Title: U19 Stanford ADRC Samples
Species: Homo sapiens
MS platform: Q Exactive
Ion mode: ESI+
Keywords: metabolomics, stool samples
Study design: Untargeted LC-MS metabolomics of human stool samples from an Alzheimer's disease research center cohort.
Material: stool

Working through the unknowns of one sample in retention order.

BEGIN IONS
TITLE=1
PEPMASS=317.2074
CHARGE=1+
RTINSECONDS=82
70.066 16 C4H8N+
82.065 9 C5H8N+
84.081 100 C5H10N+
86.097 9 C5H12N+
87.044 12 C4H7O2+
98.097 20 C6H12N+
116.071 50 C5H10NO2+
128.071 68 C6H10NO2+ (C9H19NO3 lost)
130.087 52 C6H12NO2+ (C9H17NO3 lost)
142.087 24 C7H12NO2+ (C8H17NO3 lost)
173.129 27 C8H17N2O2+ (C7H12O3 lost)
186.076 9 C8H12NO4+ (C7H17NO lost)
203.103 44 C8H15N2O4+ (C7H14O lost)
317.208 31 precursor
END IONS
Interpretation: Likely formula C15H28N2O5 ([M+H]+, ion C15H29N2O5+).

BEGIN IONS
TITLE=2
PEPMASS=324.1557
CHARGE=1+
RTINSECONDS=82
69.045 15 C3H5N2+
74.060 34 C3H8NO+
86.060 44 C4H8NO+
96.044 9 C5H6NO+
113.071 44 C5H9N2O+
120.081 88 C8H10N+
131.082 93 C5H11N2O2+ (C10H11NO3 lost)
141.066 11 C6H9N2O2+ (C9H13NO3 lost)
159.077 62 C6H11N2O3+ (C9H11NO2 lost)
166.086 100 C9H12NO2+ (C6H10N2O3 lost)
167.090 12
192.125 11
236.116 8
306.145 16 C15H20N3O4+ (H2O lost)
END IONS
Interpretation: Tentatively Gly-Thr-Phe, CC(O)C(NC(=O)CN)C(=O)NC(Cc1ccccc1)C(=O)O or a related isomer (C15H21N3O5, [M+H]+).
Candidates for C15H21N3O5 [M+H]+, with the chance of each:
Gly-Thr-Phe, CC(O)C(NC(=O)CN)C(=O)NC(Cc1ccccc1)C(=O)O: 0.60
Thr-Gly-Phe, CC(O)C(N)C(=O)NCC(=O)NC(Cc1ccccc1)C(=O)O: 0.05
none of these: 0.35

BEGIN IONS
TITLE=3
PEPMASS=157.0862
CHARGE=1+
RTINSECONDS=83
55.935 14
69.070 29 C5H9+ (C3H4O3 lost)
93.070 12 C7H9+ (CH2O2 + H2O lost)
95.086 12 C7H11+ (CH2O3 lost)
97.008 9
97.065 100 C6H9O+ (C2H4O2 lost)
98.068 7
106.992 27
111.081 28 C7H11O+ (CH2O2 lost)
112.076 8
125.003 25
128.951 19
135.946 10
139.076 14 C8H11O2+ (H2O lost)
END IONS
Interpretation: Likely formula C8H12O3 ([M+H]+, ion C8H13O3+).

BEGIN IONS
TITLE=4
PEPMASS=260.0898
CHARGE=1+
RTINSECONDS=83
84.044 17 C4H6NO+ (C8H9NaO3 lost)
86.097 45 C5H12N+ (C7H3NaO4 lost)
95.049 21 C6H7O+ (C6H8NNaO3 lost)
107.086 13 C8H11+ (C4H4NNaO4 lost)
127.076 11 C7H11O2+ (C5H4NNaO2 lost)
132.102 38
144.081 14 C10H10N+ (C2H5NaO4 lost)
153.091 17 C9H13O2+ (C3H2NNaO2 lost)
202.144 11
207.102 12 C12H15O3+ (NNaO lost)
218.102 16
242.049 24
245.092 15
260.090 100 precursor
END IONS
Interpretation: Tentative composition C12H15NNaO4+.
Candidates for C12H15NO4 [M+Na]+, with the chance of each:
Ethopabate, CCOc1cc(NC(C)=O)ccc1C(=O)OC: 0.26
4-[(2-methoxy-1-oxoethyl)amino]benzoic acid ethyl ester, CCOC(=O)c1ccc(NC(=O)COC)cc1: 0.05
CC(=O)C1=C(C)NC(C)=C(C(C)=O)C1C(=O)O: 0.05
none of these: 0.64

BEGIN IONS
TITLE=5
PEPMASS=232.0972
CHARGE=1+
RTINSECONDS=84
72.081 4
80.050 2 C5H6N+ (C8H8O3 lost)
86.097 4
90.055 3 C3H8NO2+ (C10H6O lost)
95.049 2 C6H7O+ (C7H7NO2 lost)
108.045 10 C6H6NO+ (C7H8O2 lost)
109.065 2 C7H9O+ (C6H5NO2 lost)
113.060 2 C6H9O2+ (C7H5NO lost)
116.071 2 C5H10NO2+ (C8H4O lost)
126.055 35 C6H8NO2+ (C7H6O lost)
127.059 3
197.082 4
217.074 5 C12H11NO3+•
232.097 100 precursor
END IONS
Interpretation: Likely formula C13H13NO3 ([M+H]+, ion C13H14NO3+).

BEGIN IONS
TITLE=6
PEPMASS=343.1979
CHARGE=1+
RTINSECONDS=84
70.065 13 C4H8N+
86.097 45 C5H12N+
89.060 5 C4H9O2+
105.034 8 C7H5O+
116.071 29 C5H10NO2+
141.103 12 C7H13N2O+
155.118 15 C8H15N2O+ (C7H12N2O4 lost)
163.076 7 C10H11O2+ (C5H16N4O3 lost)
181.050 5 C9H9O4+ (C6H18N4O lost)
183.113 12 C9H15N2O2+ (C6H12N2O3 lost)
185.093 4 C8H13N2O3+ (C7H14N2O2 lost)
200.140 100 C9H18N3O2+ (C6H9NO3 lost)
201.144 9
228.135 21 C10H18N3O3+ (C5H9NO2 lost)
END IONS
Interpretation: Tentatively Asn-Leu-Pro, CC(C)CC(NC(=O)C(N)CC(N)=O)C(=O)N1CCCC1C(=O)O or a related isomer (C15H26N4O5, [M+H]+). Likely class: Carboxylic acids and derivatives.
Candidates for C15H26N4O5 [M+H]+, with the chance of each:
Asn-Ile-Pro, CCC(C)C(NC(=O)C(N)CC(N)=O)C(=O)N1CCCC1C(=O)O: 0.27
Asn-Leu-Pro, CC(C)CC(NC(=O)C(N)CC(N)=O)C(=O)N1CCCC1C(=O)O: 0.09
none of these: 0.64

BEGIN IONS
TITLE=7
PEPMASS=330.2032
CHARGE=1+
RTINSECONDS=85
70.065 13 C4H8N+
72.081 5 C4H10N+
86.097 20 C5H12N+
101.071 12 C4H9N2O+
116.071 92 C5H10NO2+
117.074 8
142.123 13 C8H16NO+ (C7H12N2O4 lost)
143.118 7 C7H15N2O+ (C8H13NO4 lost)
149.060 26 C9H9O2+ (C6H19N3O3 lost)
187.145 100 C9H19N2O2+ (C6H9NO3 lost)
188.148 7
215.139 21 C10H19N2O3+ (C5H9NO2 lost)
END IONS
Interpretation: Likely formula C15H27N3O5 ([M+H]+, ion C15H28N3O5+). Likely class: Carboxylic acids and derivatives.
Candidates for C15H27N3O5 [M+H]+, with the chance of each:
Thr-Ile-Pro, CCC(C)C(NC(=O)C(N)C(C)O)C(=O)N1CCCC1C(=O)O: 0.17
Thr-Leu-Pro, CC(C)CC(NC(=O)C(N)C(C)O)C(=O)N1CCCC1C(=O)O: 0.09
none of these: 0.74

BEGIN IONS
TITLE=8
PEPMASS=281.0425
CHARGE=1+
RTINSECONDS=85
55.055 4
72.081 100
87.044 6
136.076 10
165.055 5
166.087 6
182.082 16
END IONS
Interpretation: The ion is C11H14KO6+. This ion alone may not settle the call. Much of the strong signal is not assigned to this ion.
